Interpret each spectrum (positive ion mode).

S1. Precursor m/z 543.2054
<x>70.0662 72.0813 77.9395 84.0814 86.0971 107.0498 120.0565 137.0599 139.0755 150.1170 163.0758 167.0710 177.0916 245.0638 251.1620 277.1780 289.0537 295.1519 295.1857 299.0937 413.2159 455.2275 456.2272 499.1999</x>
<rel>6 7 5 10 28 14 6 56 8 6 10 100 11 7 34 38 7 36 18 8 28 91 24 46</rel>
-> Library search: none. Formula: undetermined. By mass alone: 120.0565 C6H6N3+, 107.0498 C7H7O+, 86.0971 C5H12N+, 84.0814 C5H10N+, 72.0813 C4H10N+. Possible markers: 86.0971 (leucine or isoleucine immonium). Elutes at 11.2 min.

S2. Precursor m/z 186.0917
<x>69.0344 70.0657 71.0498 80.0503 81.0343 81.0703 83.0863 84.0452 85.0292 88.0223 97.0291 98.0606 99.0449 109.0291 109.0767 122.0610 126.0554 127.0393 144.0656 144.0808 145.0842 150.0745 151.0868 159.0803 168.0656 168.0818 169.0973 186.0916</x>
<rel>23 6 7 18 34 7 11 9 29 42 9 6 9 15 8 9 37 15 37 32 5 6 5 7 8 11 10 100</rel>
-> Ion formula probably C12H12NO+. Elutes at 11.2 min.

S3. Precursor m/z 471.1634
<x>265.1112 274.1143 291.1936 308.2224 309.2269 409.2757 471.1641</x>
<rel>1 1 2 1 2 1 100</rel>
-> Ion formula C20H32KO10+; adduct and structure open. This ion alone may not settle the call. Elutes at 11.2 min.

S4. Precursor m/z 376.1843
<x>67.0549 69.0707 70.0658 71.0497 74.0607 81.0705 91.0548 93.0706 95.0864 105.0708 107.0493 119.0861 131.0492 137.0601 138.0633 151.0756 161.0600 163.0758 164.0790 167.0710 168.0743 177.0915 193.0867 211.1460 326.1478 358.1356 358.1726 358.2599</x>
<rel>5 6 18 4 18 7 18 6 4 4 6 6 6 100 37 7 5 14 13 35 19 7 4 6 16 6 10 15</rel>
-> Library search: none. Formula: undetermined. By mass alone: 167.0710 C9H11O3+, 119.0861 C9H11+, 107.0493 C7H7O+, 93.0706 C7H9+, 91.0548 C7H7+, 81.0705 C6H9+, 74.0607 C3H8NO+, 70.0658 C4H8N+. Possible markers: 91.0548 (benzyl or tropylium), 70.0658 (proline immonium). Elutes at 11.2 min.

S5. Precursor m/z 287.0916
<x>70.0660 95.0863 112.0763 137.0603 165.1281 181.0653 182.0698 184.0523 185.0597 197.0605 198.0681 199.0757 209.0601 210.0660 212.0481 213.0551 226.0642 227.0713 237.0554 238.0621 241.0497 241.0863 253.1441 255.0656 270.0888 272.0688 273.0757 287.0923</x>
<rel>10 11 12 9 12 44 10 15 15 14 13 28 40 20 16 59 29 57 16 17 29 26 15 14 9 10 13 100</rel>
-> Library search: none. Formula: undetermined. Mass differences fit CH4O to 255.0656, CH2O2 to 241.0863, C2H6O to 241.0497, C2H4O2 to 227.0713. By mass alone: 137.0603 C8H9O2+, 112.0763 C6H10NO+, 95.0863 C7H11+. Elutes at 11.2 min.

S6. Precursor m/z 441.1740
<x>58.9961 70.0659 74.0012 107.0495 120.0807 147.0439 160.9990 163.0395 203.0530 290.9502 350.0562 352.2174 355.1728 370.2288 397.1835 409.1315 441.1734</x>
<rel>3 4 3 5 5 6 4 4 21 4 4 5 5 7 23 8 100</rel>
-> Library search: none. Formula: undetermined. By mass alone: 107.0495 C7H7O+, 70.0659 C4H8N+. Possible markers: 70.0659 (proline immonium). Elutes at 11.2 min.

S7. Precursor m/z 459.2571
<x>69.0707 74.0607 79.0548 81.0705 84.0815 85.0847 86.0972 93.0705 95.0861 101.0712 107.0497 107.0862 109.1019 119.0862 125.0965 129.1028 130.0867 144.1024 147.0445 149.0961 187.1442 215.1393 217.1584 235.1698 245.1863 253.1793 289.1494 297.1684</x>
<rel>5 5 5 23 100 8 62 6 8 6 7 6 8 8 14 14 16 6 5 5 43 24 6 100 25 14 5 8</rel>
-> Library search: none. Candidate ion formulas, none certain: C19H35N6O7+, score 0.16. By mass alone: 144.1024 C7H14NO2+, 130.0867 C6H12NO2+, 129.1028 C6H13N2O+, 125.0965 C8H13O+, 119.0862 C9H11+, 109.1019 C8H13+, 107.0862 C8H11+, 107.0497 C7H7O+, 101.0712 C4H9N2O+, 95.0861 C7H11+, 93.0705 C7H9+, 86.0972 C5H12N+, 84.0815 C5H10N+, 81.0705 C6H9+, 74.0607 C3H8NO+, 69.0707 C5H9+. Possible markers: 86.0972 (leucine or isoleucine immonium), 84.0815 (lysine or pipecolate immonium). Elutes at 11.2 min.

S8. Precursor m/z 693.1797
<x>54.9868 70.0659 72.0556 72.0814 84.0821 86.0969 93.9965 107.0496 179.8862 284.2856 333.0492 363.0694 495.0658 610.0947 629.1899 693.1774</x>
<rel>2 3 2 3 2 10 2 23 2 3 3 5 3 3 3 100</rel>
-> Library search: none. Formula: undetermined. By mass alone: 107.0496 C7H7O+, 86.0969 C5H12N+, 72.0814 C4H10N+, 72.0556 C2H6N3+, 70.0659 C4H8N+. Possible markers: 86.0969 (leucine or isoleucine immonium). Elutes at 11.2 min.

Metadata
Source: Cyrtopodium glutiniferum
Mass spectrometer: Q Exactive Plus
Preparation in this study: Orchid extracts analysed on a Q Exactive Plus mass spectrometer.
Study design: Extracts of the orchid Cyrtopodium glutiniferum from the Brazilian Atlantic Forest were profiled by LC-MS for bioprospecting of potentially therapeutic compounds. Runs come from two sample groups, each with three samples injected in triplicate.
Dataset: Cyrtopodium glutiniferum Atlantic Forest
